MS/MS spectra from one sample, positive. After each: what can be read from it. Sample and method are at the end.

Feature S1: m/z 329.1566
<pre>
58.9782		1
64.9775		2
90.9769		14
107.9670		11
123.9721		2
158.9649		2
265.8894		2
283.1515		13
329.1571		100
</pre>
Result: Ion formula probably C14H26NaO7+. Another ion of the same compound would help confirm this. Retention 447 s.

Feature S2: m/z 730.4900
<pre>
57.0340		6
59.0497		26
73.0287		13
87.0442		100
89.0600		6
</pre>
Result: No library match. Ranked ion formulas (unconfirmed): C42H68NO9+ 0.44; C39H72NO9S+ 0.12. Small ions: 89.0600 C4H9O2+, 87.0442 C4H7O2+, 73.0287 C3H5O2+, 59.0497 C3H7O+, 57.0340 C3H5O+. Retention 448 s.

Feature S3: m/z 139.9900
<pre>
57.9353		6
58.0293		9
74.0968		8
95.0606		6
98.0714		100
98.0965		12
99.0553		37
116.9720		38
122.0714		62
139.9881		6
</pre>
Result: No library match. No formula scored well. Retention 449 s.

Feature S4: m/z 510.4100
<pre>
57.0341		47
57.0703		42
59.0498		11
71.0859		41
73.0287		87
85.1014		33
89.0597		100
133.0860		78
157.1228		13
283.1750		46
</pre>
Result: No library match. No formula scored well. Small ions: 157.1228 C9H17O2+, 89.0597 C4H9O2+, 85.1014 C6H13+, 73.0287 C3H5O2+, 71.0859 C5H11+, 59.0498 C3H7O+, 57.0703 C4H9+, 57.0341 C3H5O+. Retention 450 s.

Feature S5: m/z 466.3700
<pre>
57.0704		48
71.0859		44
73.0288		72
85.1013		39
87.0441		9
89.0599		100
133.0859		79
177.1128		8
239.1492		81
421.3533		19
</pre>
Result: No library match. No formula scored well. Small ions: 89.0599 C4H9O2+, 87.0441 C4H7O2+, 85.1013 C6H13+, 73.0288 C3H5O2+, 71.0859 C5H11+, 57.0704 C4H9+. Retention 450 s.

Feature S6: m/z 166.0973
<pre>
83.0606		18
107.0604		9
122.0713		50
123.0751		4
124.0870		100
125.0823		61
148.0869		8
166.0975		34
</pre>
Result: Likely formula C8H11N3O ([M+H]+, ion C8H12N3O+). Confidence 0.89. Retention 451 s.
Chance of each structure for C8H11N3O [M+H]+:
0.05 N-[(2-methylpyrimidin-4-yl)methyl]acetamide, CC(=O)NCc1ccnc(C)n1
0.05 CC(=O)Cc1cnc(C)nc1N (in silico)
0.03 Cc1ncc(CCC=O)c(N)n1 (in silico)
0.87 something else
Assigned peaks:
83.0606: C4H7N2+ (C4H5NO lost)
107.0604: C6H7N2+ (C2H5NO lost)
122.0713: C6H8N3+ (C2H4O lost)
124.0870: C6H10N3+ (C2H2O lost)
148.0869: C8H10N3+ (H2O lost)
166.0975: precursor

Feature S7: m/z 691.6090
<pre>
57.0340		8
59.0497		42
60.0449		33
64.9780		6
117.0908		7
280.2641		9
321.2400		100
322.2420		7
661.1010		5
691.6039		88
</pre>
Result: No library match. No formula scored well. Small ions: 60.0449 C2H6NO+, 59.0497 C3H7O+, 57.0340 C3H5O+. Retention 451 s.

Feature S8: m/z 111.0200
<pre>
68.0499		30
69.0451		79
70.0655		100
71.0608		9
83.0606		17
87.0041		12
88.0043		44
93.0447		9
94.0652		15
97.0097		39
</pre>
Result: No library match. No formula scored well. Retention 452 s.

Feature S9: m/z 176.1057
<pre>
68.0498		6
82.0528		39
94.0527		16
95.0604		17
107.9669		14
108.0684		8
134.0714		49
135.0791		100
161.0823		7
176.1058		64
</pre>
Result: Ion formula probably C11H14NO+. This spectrum alone may not be enough to confirm it. Retention 453 s.

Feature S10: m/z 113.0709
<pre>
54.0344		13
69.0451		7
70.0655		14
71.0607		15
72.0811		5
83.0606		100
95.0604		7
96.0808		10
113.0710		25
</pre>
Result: Likely formula C5H8N2O ([M+H]+, ion C5H9N2O+). Confidence 0.78. Retention 453 s.
Assigned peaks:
54.0344: C3H4N+ (C2H5NO lost)
69.0451: C3H5N2+ (C2H4O lost)
70.0655: C4H8N+ (HNCO lost)
71.0607: C3H7N2+ (C2H2O lost)
83.0606: C4H7N2+ (CH2O lost)
95.0604: C5H7N2+ (H2O lost)
113.0710: precursor

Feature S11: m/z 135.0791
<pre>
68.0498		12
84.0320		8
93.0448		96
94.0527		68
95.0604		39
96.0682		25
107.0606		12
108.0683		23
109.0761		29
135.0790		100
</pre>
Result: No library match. No formula scored well. Mass differences fit HCN to 108.0683. Small ions: 107.0606 C6H7N2+, 95.0604 C5H7N2+, 93.0448 C5H5N2+, 68.0498 C4H6N+. Retention 454 s.

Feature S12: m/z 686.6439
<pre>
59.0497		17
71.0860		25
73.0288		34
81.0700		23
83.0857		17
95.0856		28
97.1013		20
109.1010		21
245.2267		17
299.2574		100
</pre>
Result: Likely formula C45H80O3 ([M+NH4]+, ion C45H84NO3+). Likely class: Steroids and steroid derivatives. Confidence 0.75. Retention 454 s.
Assigned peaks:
59.0497: C3H7O+
71.0860: C5H11+
73.0288: C3H5O2+
81.0700: C6H9+
83.0857: C6H11+
95.0856: C7H11+
97.1013: C7H13+
109.1010: C8H13+
245.2267: C18H29+
299.2574: C18H35O3+

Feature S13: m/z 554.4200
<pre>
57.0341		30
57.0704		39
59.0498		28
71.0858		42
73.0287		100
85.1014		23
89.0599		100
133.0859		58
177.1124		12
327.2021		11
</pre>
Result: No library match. No formula scored well. Small ions: 89.0599 C4H9O2+, 85.1014 C6H13+, 73.0287 C3H5O2+, 71.0858 C5H11+, 59.0498 C3H7O+, 57.0704 C4H9+, 57.0341 C3H5O+. Retention 456 s.

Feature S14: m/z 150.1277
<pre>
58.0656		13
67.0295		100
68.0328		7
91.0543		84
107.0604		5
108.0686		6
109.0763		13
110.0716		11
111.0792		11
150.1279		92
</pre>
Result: Composition C10H16N+; not identified further. Retention 456 s.

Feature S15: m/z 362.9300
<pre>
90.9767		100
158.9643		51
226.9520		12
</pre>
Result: Probably not a sample metabolite as such: salt cluster ion, C2H9O10SNa6+. Confidence 0.97. Retention 458 s.

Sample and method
Species: Homo sapiens
MS platform: Q Exactive
Study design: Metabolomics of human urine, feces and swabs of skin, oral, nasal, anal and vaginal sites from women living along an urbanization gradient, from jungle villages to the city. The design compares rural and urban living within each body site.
Run details: extract: ethanol-water (9:1); clinical group: healthy; method: C18 positive ESI, Q Exactive; material: anal region
Study: Amerindians UrbanizationGradient
